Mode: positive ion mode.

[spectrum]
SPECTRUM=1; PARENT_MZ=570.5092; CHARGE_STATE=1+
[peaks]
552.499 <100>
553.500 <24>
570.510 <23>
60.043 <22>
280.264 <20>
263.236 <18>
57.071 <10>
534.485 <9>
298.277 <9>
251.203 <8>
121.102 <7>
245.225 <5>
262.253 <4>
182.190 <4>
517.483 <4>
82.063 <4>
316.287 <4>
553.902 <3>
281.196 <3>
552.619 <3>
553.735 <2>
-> A weak lead: Cer 34:1;O4, C34H67NO5, [M+H]+. tR 401 s.
Assigned peaks: 57.071 C4H9+; 60.043 C2H6NO+; 121.102 C9H13+; 182.190 C12H24N+; 245.225 C18H29+; 262.253 C18H32N+; 263.236 C18H31O+; 280.264 C18H34NO+; 517.483 C31H65O5+ loss of C3H3N; 534.485 C34H64NO3+ loss of 2 H2O; 552.499 C34H66NO4+ loss of H2O; 570.510 C34H68NO5+ precursor

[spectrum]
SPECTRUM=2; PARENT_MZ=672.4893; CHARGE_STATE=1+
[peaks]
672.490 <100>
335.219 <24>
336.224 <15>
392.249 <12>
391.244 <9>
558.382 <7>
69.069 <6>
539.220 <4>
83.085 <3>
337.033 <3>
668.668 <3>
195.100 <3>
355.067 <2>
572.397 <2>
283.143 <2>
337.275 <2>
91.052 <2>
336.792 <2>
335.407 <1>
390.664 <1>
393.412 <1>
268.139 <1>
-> Fragments with one fitting formula: 83.085 C6H11+, 69.069 C5H9+. No confident formula. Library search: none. tR 383 s.

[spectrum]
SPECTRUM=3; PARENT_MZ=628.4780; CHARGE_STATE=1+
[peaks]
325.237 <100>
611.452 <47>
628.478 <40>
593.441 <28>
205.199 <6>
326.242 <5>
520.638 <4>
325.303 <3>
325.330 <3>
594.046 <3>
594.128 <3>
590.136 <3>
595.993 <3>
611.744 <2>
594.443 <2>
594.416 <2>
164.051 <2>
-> Ion formula probably C35H66NO8+. tR 394 s.
Assigned peaks: 325.237 C19H33O4+; 593.441 C35H61O7+ loss of H2O + NH3; 611.452 C35H63O8+ loss of NH3; 628.478 C35H66NO8+ precursor

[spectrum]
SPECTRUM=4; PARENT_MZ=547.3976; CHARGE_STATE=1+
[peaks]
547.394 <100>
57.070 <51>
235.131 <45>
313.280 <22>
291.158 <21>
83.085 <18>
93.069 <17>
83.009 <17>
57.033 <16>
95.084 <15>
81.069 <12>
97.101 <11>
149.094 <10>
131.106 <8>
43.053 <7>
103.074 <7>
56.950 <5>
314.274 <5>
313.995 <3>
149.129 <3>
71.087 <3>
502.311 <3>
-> Fragments with one fitting formula: 97.101 C7H13+, 93.069 C7H9+, 83.085 C6H11+, 57.070 C4H9+, 57.033 C3H5O+, 43.053 C3H7+. No confident formula. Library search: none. tR 378 s.

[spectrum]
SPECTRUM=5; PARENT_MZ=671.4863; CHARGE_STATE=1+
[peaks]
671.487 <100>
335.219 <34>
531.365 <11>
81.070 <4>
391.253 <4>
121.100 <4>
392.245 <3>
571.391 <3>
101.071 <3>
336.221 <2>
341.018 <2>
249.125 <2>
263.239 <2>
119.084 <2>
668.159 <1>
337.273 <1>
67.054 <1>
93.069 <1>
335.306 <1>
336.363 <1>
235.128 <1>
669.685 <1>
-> Ion formula probably C39H68NaO7+. This scan alone may not settle the call. tR 381 s.
Candidates for C39H68O7 [M+Na]+, with the chance of each: Uvaricin, CCCCCCCCCCC(OC(C)=O)C1CCC(C2CCC(C(O)CCCCCCCCCCCCC3=CC(C)OC3=O)O2)O1, p=0.16; CCCCCCCCCCCCC(OC(C)=O)C1CCC(C(CCCCCCCCCCCCC2=CC(C)OC2=O)OC(C)=O)O1, p=0.03; CCCCCCCCCCC(OC(C)=O)C1CCC(C2CCC(C(O)CCCCCCCCCCCCC3C=C(C)OC3=O)O2)O1, p=0.03; none of these, p=0.78
Assigned peaks: 81.070 C6H9+; 121.100 C9H13+; 571.391 C33H56NaO6+; 671.487 C39H68NaO7+ precursor

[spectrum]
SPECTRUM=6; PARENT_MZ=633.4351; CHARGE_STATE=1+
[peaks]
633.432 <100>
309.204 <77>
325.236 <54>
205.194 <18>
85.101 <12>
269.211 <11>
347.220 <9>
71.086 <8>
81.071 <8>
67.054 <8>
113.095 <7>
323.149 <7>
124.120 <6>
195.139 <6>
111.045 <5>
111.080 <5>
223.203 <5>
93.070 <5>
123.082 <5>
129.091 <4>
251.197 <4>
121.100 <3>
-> Ion formula probably C35H62NaO8+. This ion alone may not settle the call. tR 393 s.
Assigned peaks: 67.054 C5H7+; 71.086 C5H11+; 85.101 C6H13+; 93.070 C7H9+; 111.045 C6H7O2+; 111.080 C7H11O+; 113.095 C7H13O+; 121.100 C9H13+; 129.091 C7H13O2+; 205.194 C15H25+; 223.203 C13H28NaO+; 251.197 C14H28NaO2+; 269.211 C16H29O3+; 323.149 C17H23O6+; 633.432 C35H62NaO8+ precursor

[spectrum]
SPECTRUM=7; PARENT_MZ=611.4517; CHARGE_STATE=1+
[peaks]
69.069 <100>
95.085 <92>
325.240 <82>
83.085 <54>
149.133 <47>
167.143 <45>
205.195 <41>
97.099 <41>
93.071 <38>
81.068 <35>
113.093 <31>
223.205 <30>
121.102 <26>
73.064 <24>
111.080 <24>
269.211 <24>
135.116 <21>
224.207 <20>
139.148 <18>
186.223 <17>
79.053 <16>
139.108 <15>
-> Ion formula probably C35H63O8+. tR 394 s.
Candidates for C35H62O8 [M+H]+, with the chance of each: CCCCCCCCCCC(O)C1CCC(C(O)CCC(O)C2CCC(CCCCCC(O)CC3=CC(C)OC3=O)O2)O1, p=0.10; montacin, CCCCCCCC(O)C1CCC(C(O)CCCCCCCCCCC(O)CC(=O)CCC(O)CC2=CC(C)OC2=O)O1, p=0.08; Annonisin, CCCCCCCCCCC(O)C1CCC(C2CCC(C(O)CCCCC(O)CCCC(O)CC3=CC(C)OC3=O)O2)O1, p=0.05; none of these, p=0.77
Assigned peaks: 69.069 C5H9+; 73.064 C4H9O+; 83.085 C6H11+; 95.085 C7H11+; 111.080 C7H11O+; 121.102 C9H13+; 135.116 C10H15+; 139.148 C10H19+; 149.133 C11H17+; 167.143 C11H19O+; 205.195 C15H25+; 223.205 C15H27O+; 269.211 C16H29O3+

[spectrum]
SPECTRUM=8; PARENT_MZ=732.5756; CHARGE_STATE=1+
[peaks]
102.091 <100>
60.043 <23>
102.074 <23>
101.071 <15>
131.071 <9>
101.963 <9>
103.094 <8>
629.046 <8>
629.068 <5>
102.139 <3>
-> Fragments with one fitting formula: 101.071 C4H9N2O+, 60.043 C2H6NO+. No confident formula. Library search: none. tR 411 s.

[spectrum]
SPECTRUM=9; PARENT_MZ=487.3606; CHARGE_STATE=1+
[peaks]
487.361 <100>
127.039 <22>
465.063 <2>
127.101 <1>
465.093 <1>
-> Ion formula probably C25H52NaO7+. This scan alone may not settle the call. tR 398 s.
Candidates for C25H52O7 [M+Na]+, with the chance of each: CCCCCCCCCCCCCOCCOCCOCCOCCOCCOCCO, p=0.27; none of these, p=0.73
Assigned peaks: 127.039 C6H7O3+; 487.361 C25H52NaO7+ precursor

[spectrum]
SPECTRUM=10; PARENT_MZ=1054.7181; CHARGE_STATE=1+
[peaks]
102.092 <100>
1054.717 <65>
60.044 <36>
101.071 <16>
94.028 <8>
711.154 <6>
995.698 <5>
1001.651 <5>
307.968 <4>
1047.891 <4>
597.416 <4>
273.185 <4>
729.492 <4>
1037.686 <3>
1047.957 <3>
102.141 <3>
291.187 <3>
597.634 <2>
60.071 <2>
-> Fragments with one fitting formula: 102.092 C5H12NO+, 101.071 C4H9N2O+, 60.044 C2H6NO+. No confident formula. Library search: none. tR 408 s.

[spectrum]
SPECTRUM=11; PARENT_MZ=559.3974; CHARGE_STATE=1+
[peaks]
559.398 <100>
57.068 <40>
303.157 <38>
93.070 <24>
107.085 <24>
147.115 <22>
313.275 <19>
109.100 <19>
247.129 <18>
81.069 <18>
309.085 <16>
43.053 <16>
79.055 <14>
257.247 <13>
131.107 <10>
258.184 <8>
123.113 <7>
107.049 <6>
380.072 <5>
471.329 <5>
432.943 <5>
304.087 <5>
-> Ion formula probably C34H55O6+. This scan alone may not settle the call. tR 378 s.
Assigned peaks: 79.055 C6H7+; 81.069 C6H9+; 93.070 C7H9+; 107.049 C7H7O+; 107.085 C8H11+; 109.100 C8H13+; 131.107 C7H15O2+; 147.115 C11H15+; 257.247 C16H33O2+; 303.157 C18H23O4+; 313.275 C19H37O3+; 559.398 C34H55O6+ precursor

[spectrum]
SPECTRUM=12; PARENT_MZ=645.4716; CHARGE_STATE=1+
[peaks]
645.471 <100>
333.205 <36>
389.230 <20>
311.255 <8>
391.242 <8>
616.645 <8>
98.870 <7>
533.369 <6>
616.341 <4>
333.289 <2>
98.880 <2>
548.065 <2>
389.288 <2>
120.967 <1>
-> Ion formula probably C39H65O7+. This scan alone may not settle the call. tR 388 s.
Assigned peaks: 311.255 C19H35O3+; 333.205 C20H29O4+; 389.230 C23H33O5+; 389.288 C21H41O6+; 645.471 C39H65O7+ precursor

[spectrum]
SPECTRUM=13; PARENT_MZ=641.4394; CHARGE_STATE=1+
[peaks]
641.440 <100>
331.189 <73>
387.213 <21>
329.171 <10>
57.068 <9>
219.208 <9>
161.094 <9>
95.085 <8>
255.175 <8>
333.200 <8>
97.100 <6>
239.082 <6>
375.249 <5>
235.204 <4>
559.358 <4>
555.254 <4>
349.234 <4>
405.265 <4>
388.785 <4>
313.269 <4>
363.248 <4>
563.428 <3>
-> Fragments with one fitting formula: 97.100 C7H13+, 95.085 C7H11+. Formula candidates: C37H62NaO7+ (79% of fragment height). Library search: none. tR 382 s.

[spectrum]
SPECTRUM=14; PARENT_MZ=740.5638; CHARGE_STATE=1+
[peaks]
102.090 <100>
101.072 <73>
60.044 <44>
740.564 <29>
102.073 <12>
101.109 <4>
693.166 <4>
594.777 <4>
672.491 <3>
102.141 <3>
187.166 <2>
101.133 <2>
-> Fragments with one fitting formula: 101.072 C4H9N2O+, 60.044 C2H6NO+. No confident formula. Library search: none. tR 399 s.

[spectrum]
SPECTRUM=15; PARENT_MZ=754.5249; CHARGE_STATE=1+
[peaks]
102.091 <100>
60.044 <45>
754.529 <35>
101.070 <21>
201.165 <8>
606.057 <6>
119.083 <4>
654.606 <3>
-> Fragments with one fitting formula: 101.070 C4H9N2O+, 60.044 C2H6NO+. No confident formula. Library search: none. tR 398 s.

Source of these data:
Species: Thapsia garganica
Preparation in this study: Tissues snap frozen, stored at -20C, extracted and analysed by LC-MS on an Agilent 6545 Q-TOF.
Dataset: Thapsia Chemical Defense
Repository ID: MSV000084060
